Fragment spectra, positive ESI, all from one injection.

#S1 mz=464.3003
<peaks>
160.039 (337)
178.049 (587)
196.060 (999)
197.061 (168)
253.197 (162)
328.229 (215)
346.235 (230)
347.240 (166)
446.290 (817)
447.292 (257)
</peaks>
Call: Losses from the precursor: H2O to 446.290. Best ion formula, uncertain: C26H42NO6+. Eluted at 7.5 min.

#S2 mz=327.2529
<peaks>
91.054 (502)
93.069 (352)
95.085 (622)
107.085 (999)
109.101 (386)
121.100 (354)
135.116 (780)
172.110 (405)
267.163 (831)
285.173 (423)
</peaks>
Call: Best ion formula, uncertain: C19H35O4+. Eluted at 9.0 min.
Possible structures for C19H34O4 [M+H]+ (probability): 14% 1-Acetoxy-2-hydroxy-16-heptadecen-4-one, C=CCCCCCCCCCCCC(=O)CC(O)COC(C)=O; 86% something else

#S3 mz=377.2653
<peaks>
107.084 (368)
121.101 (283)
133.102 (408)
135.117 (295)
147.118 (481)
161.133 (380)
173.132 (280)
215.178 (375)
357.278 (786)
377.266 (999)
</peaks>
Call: Best ion formula, uncertain: C23H37O4+. Eluted at 8.5 min.

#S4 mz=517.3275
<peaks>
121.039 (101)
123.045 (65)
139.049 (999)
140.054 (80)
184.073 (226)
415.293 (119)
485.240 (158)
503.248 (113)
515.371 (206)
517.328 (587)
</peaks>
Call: Small ions: 139.049 C6H7N2O2+. No confident formula. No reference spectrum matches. Eluted at 8.7 min.

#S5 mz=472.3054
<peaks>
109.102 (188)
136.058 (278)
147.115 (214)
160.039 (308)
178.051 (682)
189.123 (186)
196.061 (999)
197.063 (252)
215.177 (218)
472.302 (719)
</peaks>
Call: Best ion formula, uncertain: C28H42NO5+. Eluted at 7.8 min.

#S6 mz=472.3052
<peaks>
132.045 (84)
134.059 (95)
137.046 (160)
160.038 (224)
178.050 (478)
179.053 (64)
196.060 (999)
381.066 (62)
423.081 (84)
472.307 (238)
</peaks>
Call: Best ion formula, uncertain: C28H42NO5+. Eluted at 8.4 min.

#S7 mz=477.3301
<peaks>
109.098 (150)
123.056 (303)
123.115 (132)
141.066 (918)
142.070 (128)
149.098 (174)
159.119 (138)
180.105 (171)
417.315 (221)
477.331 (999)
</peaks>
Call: Best ion formula, uncertain: C27H45N2O5+. A better scan would help confirm this. Eluted at 7.8 min.

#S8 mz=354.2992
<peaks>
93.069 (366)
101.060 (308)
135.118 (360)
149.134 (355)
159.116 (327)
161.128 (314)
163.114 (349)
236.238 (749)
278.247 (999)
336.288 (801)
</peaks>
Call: Losses from the precursor: H2O to 336.288. The ion is C21H40NO3+. Eluted at 7.4 min.

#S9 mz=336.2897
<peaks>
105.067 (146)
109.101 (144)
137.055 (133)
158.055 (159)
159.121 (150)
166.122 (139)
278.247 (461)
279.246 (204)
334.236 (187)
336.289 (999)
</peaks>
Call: The ion is C21H38NO2+. Much of the strong signal is not assigned to this ion. Eluted at 7.9 min.

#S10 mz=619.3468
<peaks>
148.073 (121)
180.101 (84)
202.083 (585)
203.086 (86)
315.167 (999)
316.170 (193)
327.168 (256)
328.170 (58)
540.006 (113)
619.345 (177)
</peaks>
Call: [M+Na]+ of C33H48N4O6, probably Stercobilinogen, CCC1C(=O)NC(Cc2[nH]c(Cc3[nH]c(CC4NC(=O)C(C)C4CC)c(C)c3CCC(=O)O)c(CCC(=O)O)c2C)C1C. Eluted at 7.5 min.
Possible structures for C33H48N4O6 [M+Na]+ (probability): 71% Stercobilinogen, CCC1C(=O)NC(Cc2[nH]c(Cc3[nH]c(CC4NC(=O)C(C)C4CC)c(C)c3CCC(=O)O)c(CCC(=O)O)c2C)C1C; 29% something else

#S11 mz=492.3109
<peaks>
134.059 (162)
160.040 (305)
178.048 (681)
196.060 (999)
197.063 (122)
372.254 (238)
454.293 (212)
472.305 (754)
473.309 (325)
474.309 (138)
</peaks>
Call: Losses from the precursor: HF to 472.305. No confident formula. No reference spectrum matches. Eluted at 8.7 min.

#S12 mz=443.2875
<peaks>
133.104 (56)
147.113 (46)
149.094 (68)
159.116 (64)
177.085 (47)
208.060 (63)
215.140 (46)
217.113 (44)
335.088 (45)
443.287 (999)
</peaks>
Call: Best ion formula, uncertain: C26H39N2O4+. A better scan would help confirm this. Eluted at 7.5 min.

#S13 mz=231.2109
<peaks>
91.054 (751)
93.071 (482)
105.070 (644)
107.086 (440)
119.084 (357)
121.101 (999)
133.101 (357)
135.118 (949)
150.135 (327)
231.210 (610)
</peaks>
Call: Best ion formula, uncertain: C17H27+. Eluted at 9.1 min.

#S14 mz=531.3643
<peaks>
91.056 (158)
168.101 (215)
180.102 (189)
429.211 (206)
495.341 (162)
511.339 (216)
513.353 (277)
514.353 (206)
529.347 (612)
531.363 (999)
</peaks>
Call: Losses from the precursor: H2O to 513.353, 2 H2O to 495.341. Best ion formula, uncertain: C30H52NaO6+. Eluted at 7.7 min.

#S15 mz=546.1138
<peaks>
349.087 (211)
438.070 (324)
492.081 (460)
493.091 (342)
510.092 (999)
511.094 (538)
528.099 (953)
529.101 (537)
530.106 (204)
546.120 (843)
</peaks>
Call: Losses from the precursor: 2 H2O to 510.092, 3 H2O to 492.081. No confident formula. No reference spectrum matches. Eluted at 8.7 min.

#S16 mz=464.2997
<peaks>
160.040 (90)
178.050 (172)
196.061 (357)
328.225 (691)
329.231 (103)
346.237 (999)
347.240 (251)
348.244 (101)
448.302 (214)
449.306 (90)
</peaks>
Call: Best ion formula, uncertain: C26H42NO6+. Eluted at 8.2 min.

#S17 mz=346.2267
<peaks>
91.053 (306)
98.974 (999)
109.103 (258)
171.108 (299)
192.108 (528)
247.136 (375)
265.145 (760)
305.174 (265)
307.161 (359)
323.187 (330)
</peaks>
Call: No confident formula. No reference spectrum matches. Eluted at 9.2 min.

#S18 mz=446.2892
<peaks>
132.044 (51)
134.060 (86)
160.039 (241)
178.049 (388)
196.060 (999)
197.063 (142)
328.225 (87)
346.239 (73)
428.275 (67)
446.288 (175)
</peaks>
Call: Best ion formula, uncertain: C26H40NO5+. Eluted at 8.9 min.

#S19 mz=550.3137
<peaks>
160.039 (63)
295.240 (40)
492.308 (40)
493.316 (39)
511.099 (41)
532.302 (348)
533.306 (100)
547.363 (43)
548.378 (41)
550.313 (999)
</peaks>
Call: Losses from the precursor: H2O to 532.302. Ion C31H45NNaO6+, likely [M+Na]+ of C31H45NO6; structure open. Class: Steroids and steroid derivatives. A better scan would help confirm this. Eluted at 8.7 min.
Possible structures for C31H45NO6 [M+Na]+ (probability): 13% CC(CCC(=O)Nc1ccc(O)c(C(=O)O)c1)C1CCC2C3CCC4CC(O)CCC4(C)C3CC(O)C12C (in silico); 4% CC(CCC(=O)Nc1ccc(O)c(C(=O)O)c1)C1CCC2C3C(O)CC4CC(O)CCC4(C)C3CCC12C; 83% something else

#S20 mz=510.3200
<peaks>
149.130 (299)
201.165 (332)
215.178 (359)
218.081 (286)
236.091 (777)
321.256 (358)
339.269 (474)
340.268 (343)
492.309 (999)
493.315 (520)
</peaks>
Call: Losses from the precursor: H2O to 492.309. Best ion formula, uncertain: C31H44NO5+. Eluted at 8.1 min.
Possible structures for C31H45NO6 [M+H-H2O]+ (probability): 20% CC(CCC(=O)Nc1ccc(O)c(C(=O)O)c1)C1CCC2C3CCC4CC(O)CCC4(C)C3CC(O)C12C (in silico); 80% something else

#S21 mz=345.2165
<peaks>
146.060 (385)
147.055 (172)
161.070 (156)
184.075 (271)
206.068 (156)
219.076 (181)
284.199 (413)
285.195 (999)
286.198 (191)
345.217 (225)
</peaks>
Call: Losses from the precursor: C2H4O2 to 285.195. Ion C20H29N2O3+, likely [M+H]+ of C20H28N2O3; structure open. A better scan would help confirm this. Eluted at 7.2 min.

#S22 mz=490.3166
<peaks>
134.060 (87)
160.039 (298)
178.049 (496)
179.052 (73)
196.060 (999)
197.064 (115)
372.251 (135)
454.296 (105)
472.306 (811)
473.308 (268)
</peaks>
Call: Losses from the precursor: H2O to 472.306, 2 H2O to 454.296. No confident formula. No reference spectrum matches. Eluted at 7.8 min.

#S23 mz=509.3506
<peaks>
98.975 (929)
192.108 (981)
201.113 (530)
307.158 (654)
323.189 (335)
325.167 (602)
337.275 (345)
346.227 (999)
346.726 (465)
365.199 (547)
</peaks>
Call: No confident formula. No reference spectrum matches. Eluted at 9.1 min.

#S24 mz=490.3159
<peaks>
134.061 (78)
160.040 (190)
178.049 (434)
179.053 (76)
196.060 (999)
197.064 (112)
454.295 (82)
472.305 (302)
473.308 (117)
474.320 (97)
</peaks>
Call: Losses from the precursor: H2O to 472.305. Ion C28H44NO6+, likely [M+H]+ of C28H43NO6; structure open. A better scan would help confirm this. Eluted at 8.3 min.

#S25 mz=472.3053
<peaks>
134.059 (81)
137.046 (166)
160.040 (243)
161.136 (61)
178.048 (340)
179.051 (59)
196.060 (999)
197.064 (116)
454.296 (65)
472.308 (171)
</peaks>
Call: Best ion formula, uncertain: C28H42NO5+. Eluted at 8.4 min.

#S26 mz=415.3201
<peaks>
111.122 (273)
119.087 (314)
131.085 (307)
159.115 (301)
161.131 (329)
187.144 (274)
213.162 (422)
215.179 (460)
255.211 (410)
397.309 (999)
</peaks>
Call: Losses from the precursor: H2O to 397.309. Small ions: 161.131 C12H17+, 131.085 C10H11+. No confident formula. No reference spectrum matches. Eluted at 8.5 min.

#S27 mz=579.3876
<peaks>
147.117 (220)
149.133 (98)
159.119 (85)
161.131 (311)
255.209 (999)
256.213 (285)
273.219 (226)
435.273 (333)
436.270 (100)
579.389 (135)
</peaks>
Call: Small ions: 149.133 C11H17+, 147.117 C11H15+. No confident formula. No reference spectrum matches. Eluted at 8.4 min.

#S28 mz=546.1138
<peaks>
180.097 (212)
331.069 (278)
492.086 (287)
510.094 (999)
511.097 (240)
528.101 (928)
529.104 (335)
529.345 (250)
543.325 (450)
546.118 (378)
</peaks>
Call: Losses from the precursor: H2O to 528.101, 2 H2O to 510.094. Best ion formula, uncertain: C27H20N3O10+. Eluted at 8.2 min.

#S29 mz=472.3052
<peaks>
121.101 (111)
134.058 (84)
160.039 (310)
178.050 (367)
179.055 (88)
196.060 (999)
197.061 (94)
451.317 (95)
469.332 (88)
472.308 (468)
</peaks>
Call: Best ion formula, uncertain: C28H42NO5+. Eluted at 8.2 min.

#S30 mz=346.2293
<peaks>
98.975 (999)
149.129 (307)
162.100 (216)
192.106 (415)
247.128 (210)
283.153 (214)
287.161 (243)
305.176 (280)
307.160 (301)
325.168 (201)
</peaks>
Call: No confident formula. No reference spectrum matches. Eluted at 9.2 min.

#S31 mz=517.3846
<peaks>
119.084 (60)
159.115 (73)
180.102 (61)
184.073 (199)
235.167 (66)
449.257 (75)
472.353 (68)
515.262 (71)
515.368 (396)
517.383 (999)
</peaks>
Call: No confident formula. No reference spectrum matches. Eluted at 8.4 min.

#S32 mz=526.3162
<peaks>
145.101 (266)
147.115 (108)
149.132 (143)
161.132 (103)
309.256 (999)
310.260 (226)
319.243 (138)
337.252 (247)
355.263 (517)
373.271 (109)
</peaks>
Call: Small ions: 161.132 C12H17+, 149.132 C11H17+, 145.101 C11H13+. No confident formula. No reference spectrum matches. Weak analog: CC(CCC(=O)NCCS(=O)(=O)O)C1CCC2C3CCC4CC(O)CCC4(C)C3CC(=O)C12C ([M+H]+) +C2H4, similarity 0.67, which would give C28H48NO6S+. Eluted at 8.2 min.

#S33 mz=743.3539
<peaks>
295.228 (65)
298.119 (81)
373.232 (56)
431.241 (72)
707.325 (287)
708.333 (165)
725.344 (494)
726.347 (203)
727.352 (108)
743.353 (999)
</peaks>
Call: Losses from the precursor: H2O to 725.344. Best ion formula, uncertain: C42H51N2O10+. Eluted at 8.6 min.
Possible structures for C42H50N2O10 [M+H]+ (probability): 30% Disorazole B1, CC=CC(O)C(C)(C)C1CC=CC2OC2C=CC=Cc2nc(co2)C(=O)OC(C(C)(C)C(O)C=CC)CC=CC2OC2C=CC=Cc2nc(co2)C(=O)O1; 4% CC=CC(O)C(C)(C)C1CC=CC2CC(=CC=Cc3nc(co3)C(=O)OC(C(C)(C)C(O)C=CC)CC=CC3OC3C=CC=Cc3nc(co3)C(=O)O1)O2; 66% something else

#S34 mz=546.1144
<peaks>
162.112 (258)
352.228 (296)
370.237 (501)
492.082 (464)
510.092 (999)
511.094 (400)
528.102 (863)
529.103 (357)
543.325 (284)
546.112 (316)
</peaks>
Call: Losses from the precursor: H2O to 528.102, 2 H2O to 510.092, 3 H2O to 492.082. Ion C27H20N3O10+, likely [M+H]+ of C27H19N3O10; structure open. A better scan would help confirm this. Eluted at 7.6 min.

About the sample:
Listed for the study as a whole: Homo sapiens, Rattus norvegicus
Acquired on: maXis
Preparation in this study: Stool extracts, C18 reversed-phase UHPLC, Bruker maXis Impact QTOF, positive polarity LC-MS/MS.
Material: stool
Method: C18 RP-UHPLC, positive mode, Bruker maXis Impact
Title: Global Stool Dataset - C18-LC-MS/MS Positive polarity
Keywords: Stool
